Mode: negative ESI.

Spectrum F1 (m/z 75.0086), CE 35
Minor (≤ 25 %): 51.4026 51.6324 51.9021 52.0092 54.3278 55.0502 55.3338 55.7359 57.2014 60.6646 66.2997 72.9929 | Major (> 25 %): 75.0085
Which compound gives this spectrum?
Ion formula probably C2H3O3-. May be an in-source fragment. Retention time: 2.0 min.

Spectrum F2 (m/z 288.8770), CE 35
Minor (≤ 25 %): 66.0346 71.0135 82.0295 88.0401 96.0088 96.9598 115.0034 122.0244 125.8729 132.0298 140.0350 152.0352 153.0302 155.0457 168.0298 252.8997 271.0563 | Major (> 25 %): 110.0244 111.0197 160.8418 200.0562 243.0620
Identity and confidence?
Likely inorganic or metal-containing ion. This scan alone may not settle the call. Estimated probability 0.78. The spectrum may be mixed. Retention time: 2.0 min.

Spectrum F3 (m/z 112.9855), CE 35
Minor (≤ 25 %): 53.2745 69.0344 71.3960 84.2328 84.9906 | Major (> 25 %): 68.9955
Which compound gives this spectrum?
Likely Trifluoroacetic acid, O=C(O)C(F)(F)F (C2HF3O2, [M-H]-). Class: Carboxylic acids and derivatives. Estimated probability 0.81. Retention time: 2.0 min.
Structure candidates for C2HF3O2 [M-H]-, most likely first: Trifluoroacetic acid, O=C(O)C(F)(F)F (0.81); something else (0.19)
Peak formulas, by exact mass: 84.9906: CF3O- (loss of CO); 68.9955: CF3- (loss of CO2)

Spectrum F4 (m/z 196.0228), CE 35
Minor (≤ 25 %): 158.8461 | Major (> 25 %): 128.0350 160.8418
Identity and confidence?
Likely Pyroglutamic acid, O=C1CCC(C(=O)O)N1 (C5H7NO3, [M-H+HCOONa]-). Class: Carboxylic acids and derivatives. Another ion of the same compound would help confirm this. Estimated probability 0.83. The spectrum may be mixed. Retention time: 2.0 min.
Peak formulas, by exact mass: 128.0350: C5H6NO3- (loss of CHNaO2)

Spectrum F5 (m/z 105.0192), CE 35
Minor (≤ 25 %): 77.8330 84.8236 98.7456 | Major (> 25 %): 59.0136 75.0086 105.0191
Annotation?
The ion is C3H5O4-. Class: Organooxygen compounds. Estimated probability 0.99. Retention time: 2.0 min.
Peak formulas, by exact mass: 105.0191: precursor; 75.0086: C2H3O3- (loss of CH2O); 59.0136: C2H3O2- (loss of CH2O2)

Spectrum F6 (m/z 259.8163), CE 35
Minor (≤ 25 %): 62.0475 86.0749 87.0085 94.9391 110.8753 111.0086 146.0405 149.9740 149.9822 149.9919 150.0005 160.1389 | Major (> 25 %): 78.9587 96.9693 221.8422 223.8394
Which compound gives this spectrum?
Likely inorganic or metal-containing ion. Estimated probability 0.80. Retention time: 2.0 min.

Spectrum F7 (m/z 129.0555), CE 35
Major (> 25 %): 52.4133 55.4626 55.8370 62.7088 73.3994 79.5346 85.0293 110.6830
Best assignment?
Ion formula probably C6H9O3-. This scan alone may not settle the call. The spectrum may be mixed. Retention time: 2.0 min.

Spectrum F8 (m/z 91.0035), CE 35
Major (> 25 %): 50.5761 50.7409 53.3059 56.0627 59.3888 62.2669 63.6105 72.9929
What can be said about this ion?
Ion formula probably C2H3O4-. This scan alone may not settle the call. Some main peaks are unassigned, so the spectrum may be mixed. Retention time: 2.0 min.

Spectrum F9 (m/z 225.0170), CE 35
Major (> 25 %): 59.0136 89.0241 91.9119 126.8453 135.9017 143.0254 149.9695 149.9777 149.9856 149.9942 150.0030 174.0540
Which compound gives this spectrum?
Ion formula probably C6H10O7P-. This scan alone may not settle the call. Some main peaks are unassigned, so the spectrum may be mixed. Retention time: 2.1 min.

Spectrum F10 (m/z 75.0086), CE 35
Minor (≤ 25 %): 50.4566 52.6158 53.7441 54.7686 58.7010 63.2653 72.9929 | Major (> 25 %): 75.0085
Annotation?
The ion is C2H3O3-. This scan alone may not settle the call. Retention time: 2.1 min.

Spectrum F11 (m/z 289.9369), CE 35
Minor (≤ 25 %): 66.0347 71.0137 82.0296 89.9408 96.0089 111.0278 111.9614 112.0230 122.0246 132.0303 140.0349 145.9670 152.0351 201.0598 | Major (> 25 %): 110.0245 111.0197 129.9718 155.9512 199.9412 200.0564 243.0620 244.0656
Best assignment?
Likely inorganic or metal-containing ion. This scan alone may not settle the call. Estimated probability 0.78. Retention time: 2.1 min.

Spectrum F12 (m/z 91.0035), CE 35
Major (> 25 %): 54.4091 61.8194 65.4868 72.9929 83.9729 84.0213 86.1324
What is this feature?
Ion formula probably C2H3O4-. This scan alone may not settle the call. Some main peaks are unassigned, so the spectrum may be mixed. Retention time: 2.1 min.

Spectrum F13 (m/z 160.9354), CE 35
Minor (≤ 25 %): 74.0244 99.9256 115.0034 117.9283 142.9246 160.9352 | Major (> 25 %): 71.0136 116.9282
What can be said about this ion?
Likely iron adduct ion: FeCH3N3OS-. Estimated probability 0.95. Retention time: 2.1 min.

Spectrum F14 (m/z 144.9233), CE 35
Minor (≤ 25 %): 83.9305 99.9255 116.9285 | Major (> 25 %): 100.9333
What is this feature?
Likely inorganic or metal-containing ion. Estimated probability 0.80. Retention time: 2.1 min.

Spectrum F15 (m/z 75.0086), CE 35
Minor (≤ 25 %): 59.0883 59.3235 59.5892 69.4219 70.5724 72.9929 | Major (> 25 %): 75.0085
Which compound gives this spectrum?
Ion formula probably C2H3O3-. Retention time: 2.1 min.

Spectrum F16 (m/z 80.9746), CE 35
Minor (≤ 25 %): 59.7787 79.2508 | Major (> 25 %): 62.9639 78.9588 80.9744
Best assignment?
The ion is H2O3P-. May be an in-source fragment. Retention time: 2.1 min.

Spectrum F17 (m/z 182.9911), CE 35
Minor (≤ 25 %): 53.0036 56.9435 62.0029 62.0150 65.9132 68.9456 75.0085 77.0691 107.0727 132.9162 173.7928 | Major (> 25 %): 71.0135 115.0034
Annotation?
Tentatively Fumaric acid, O=C(O)C=CC(=O)O (C4H4O4, [M-H+HCOONa]-). Another ion of the same compound would help confirm this. Estimated probability 0.62. Retention time: 2.1 min.
Peak formulas, by exact mass: 115.0034: C4H3O4- (loss of CHNaO2); 75.0085: C2H3O3-; 71.0135: C3H3O2-; 53.0036: C3HO-

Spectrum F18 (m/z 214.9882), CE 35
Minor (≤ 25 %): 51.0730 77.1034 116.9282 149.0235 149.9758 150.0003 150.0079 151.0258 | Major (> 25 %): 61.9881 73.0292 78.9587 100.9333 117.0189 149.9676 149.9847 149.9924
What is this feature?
Likely inorganic or metal-containing ion. This scan alone may not settle the call. Estimated probability 0.78. Retention time: 2.1 min.

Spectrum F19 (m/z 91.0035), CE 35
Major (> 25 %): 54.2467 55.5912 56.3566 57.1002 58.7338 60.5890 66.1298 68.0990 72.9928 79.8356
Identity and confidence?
Ion formula probably C2H3O4-. This scan alone may not settle the call. Some main peaks are unassigned, so the spectrum may be mixed. Retention time: 2.1 min.

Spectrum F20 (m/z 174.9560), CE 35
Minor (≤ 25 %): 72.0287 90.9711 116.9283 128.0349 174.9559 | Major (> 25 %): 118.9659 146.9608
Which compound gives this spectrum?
Likely calcium adduct ion: CaC3H3O6-. Estimated probability 0.89. Retention time: 2.2 min.

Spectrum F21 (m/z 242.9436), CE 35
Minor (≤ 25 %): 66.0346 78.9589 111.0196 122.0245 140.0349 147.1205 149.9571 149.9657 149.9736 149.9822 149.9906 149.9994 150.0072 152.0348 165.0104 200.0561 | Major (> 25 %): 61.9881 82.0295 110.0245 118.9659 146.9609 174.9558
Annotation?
Formula: undetermined. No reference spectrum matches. The spectrum may be mixed. Retention time: 2.2 min.

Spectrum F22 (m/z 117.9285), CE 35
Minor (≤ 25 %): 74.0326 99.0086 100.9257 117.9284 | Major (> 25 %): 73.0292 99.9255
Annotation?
Likely inorganic or metal-containing ion. This scan alone may not settle the call. Estimated probability 0.78. Retention time: 2.2 min.

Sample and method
Sample origin: Homo sapiens
MS platform: Thermo Fusion Tribrid Orbitrap
Clinical group: ulcerative colitis
Material: colon biopsy
Treatment: before FMT-AID
This injection: chromatography: Reversed phase; ACQUITY UPLC CSH C18 (100 x 1 mm, 1.7 um); factor: Pre-FMT; sample source: Biopsy
Study: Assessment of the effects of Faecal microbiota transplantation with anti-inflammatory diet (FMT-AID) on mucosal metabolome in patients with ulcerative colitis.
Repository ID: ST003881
